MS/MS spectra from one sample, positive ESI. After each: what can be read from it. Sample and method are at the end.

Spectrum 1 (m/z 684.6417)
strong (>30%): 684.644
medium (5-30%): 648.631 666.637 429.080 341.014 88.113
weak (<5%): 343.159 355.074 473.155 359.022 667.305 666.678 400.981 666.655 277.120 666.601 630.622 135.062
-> Precursor loses H2O to 666.637. Low-mass fragments fit 88.113 C5H14N+. Formula: undetermined. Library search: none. RT = 507 s

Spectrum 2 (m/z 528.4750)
strong (>30%): 165.091 [C10H13O2+] 528.476 [precursor]
medium (5-30%): 429.372 [C29H49O2+ (C6H13N lost)] 100.114
weak (<5%): 511.432 179.110
-> Tentative composition C35H62NO2+. RT = 515 s

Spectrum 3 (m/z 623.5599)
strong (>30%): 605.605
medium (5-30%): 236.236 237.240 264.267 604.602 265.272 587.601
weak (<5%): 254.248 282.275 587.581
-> Ion formula C39H75O5+; adduct and structure open. Much of the strong signal is not assigned to this ion. RT = 515 s

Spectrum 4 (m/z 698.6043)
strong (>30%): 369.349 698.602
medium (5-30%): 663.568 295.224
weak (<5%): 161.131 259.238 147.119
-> Precursor loses H2O + NH3 to 663.568. Candidate ion formulas, none certain: C40H80N3O6+ (score 0.21, explains 82%). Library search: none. RT = 516 s

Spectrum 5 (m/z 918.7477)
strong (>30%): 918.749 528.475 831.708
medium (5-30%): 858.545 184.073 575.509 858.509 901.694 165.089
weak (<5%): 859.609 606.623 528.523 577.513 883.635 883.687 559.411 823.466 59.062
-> Tentative composition C59H100NO6+. A better scan would help confirm this. RT = 519 s

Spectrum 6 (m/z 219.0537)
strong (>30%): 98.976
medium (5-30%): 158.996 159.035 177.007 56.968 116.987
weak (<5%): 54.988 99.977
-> Likely metal adduct ion. RT = 519 s

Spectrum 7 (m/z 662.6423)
strong (>30%): 644.634 [C43H82NO2+ (H2O lost)] 278.284 [C19H36N+]
medium (5-30%): 662.644 [precursor] 626.624 [C43H80NO+ (2 H2O lost)] 296.294 [C19H38NO+]
weak (<5%): 266.284 [C18H36N+] 614.628
-> Tentatively the lipid Cer 43:2;O2 (C43H83NO3, [M+H]+). RT = 520 s

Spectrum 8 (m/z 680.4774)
strong (>30%): 663.453 [C42H64O4P+ (NH3 lost)] 607.387 551.321
medium (5-30%): 495.263 [C30H40O4P+] 439.205 [C26H32O4P+] 680.469 495.282 670.619
weak (<5%): 680.487 [precursor] 607.421
-> Tentative composition C42H67NO4P+. The call may need more than this one scan. RT = 520 s.
Ranked candidates for C42H63O4P [M+NH4]+: 0.43 Tris(2,4-di-tert-butylphenyl)phosphate, CC(C)(C)c1ccc(OP(=O)(Oc2ccc(C(C)(C)C)cc2C(C)(C)C)Oc2ccc(C(C)(C)C)cc2C(C)(C)C)c(C(C)(C)C)c1 | 0.57 not listed

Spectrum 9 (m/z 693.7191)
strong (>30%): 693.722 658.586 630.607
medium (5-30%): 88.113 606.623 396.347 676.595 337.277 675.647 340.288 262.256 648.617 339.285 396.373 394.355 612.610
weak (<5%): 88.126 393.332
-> Likely inorganic or metal-containing ion. A better scan would help confirm this. RT = 520 s

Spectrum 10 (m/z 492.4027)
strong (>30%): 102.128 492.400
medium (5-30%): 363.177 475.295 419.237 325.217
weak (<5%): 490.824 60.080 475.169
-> Low-mass fragments fit 102.128 C6H16N+. Candidate ion formulas, none certain: C30H54NO4+ (score 0.17, explains 31%). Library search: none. RT = 522 s

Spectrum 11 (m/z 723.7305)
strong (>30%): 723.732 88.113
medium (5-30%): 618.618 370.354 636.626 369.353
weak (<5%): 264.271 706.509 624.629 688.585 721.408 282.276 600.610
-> Low-mass fragments fit 88.113 C5H14N+. Candidate ion formulas, none certain: C46H95N2O3+ (score 0.38, explains 53%). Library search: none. RT = 524 s

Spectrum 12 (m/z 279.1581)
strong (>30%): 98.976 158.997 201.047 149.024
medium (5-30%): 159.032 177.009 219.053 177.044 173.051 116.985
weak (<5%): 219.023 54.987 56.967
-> Probably not a sample metabolite as such: calcium adduct ion, CaC10H27N2O4+. RT = 524 s

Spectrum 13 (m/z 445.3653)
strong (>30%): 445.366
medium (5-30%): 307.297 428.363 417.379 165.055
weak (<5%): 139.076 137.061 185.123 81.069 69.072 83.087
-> Tentative composition C29H49O3+. The call may need more than this one scan. RT = 524 s

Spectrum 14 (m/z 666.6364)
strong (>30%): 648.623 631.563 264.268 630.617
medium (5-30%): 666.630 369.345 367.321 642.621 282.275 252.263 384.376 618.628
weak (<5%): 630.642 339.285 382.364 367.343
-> Tentative composition C42H84NO4+. A better scan would help confirm this. RT = 525 s

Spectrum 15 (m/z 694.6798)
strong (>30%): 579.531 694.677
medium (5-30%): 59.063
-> Likely inorganic or metal-containing ion. RT = 525 s

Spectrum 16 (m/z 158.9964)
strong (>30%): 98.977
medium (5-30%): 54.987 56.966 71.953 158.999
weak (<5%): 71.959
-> Likely inorganic or metal-containing ion. RT = 527 s

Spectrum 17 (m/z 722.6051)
strong (>30%): 369.351 [C27H45+]
medium (5-30%): 705.499 635.536 579.352
weak (<5%): 88.114 319.225 607.558 161.133 243.208 301.224
-> Probably CE 20:4;O2, C47H76O4, as [M+NH4]+. RT = 528 s

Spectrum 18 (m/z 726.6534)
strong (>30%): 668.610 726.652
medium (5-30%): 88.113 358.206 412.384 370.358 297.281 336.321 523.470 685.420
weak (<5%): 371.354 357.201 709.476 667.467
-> Tentative composition C44H88NO6+. A better scan would help confirm this. RT = 528 s

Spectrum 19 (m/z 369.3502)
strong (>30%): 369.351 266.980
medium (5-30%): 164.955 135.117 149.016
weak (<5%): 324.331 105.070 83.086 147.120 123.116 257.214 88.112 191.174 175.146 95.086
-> Ion formula C27H45+; adduct and structure open. A better scan would help confirm this. RT = 532 s

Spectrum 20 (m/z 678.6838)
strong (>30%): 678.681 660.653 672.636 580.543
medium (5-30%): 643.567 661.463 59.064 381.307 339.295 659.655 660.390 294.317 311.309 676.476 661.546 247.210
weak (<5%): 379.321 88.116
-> Likely inorganic or metal-containing ion. A better scan would help confirm this. RT = 533 s

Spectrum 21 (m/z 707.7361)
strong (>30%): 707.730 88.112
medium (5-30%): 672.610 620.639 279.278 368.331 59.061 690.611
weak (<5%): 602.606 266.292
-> Low-mass fragments fit 88.112 C5H14N+, 59.061 C2H7N2+. Formula: undetermined. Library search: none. RT = 534 s

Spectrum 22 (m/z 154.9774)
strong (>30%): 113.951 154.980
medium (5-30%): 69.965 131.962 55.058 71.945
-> Likely inorganic or metal-containing ion. RT = 534 s

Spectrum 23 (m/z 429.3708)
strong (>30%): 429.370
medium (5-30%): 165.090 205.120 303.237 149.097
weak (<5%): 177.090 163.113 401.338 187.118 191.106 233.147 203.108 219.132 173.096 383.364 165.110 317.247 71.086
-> Ion formula C29H49O2+; adduct and structure open. A better scan would help confirm this. RT = 535 s

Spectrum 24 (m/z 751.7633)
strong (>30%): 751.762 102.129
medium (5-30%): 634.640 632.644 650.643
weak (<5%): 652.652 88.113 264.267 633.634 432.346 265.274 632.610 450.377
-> Low-mass fragments fit 102.129 C6H16N+, 88.113 C5H14N+. Candidate ion formulas, none certain: C48H99N2O3+ (score 0.20, explains 57%). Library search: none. RT = 536 s

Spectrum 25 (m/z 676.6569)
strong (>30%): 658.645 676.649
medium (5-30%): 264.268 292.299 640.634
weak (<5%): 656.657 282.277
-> Ion formula C44H86NO3+; adduct and structure open. A better scan would help confirm this. RT = 538 s

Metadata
Species: Homo sapiens
Study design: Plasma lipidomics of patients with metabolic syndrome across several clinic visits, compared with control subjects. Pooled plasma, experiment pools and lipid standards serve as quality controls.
Sample: time: visit 4; clinical group: metabolic syndrome; material: plasma
Data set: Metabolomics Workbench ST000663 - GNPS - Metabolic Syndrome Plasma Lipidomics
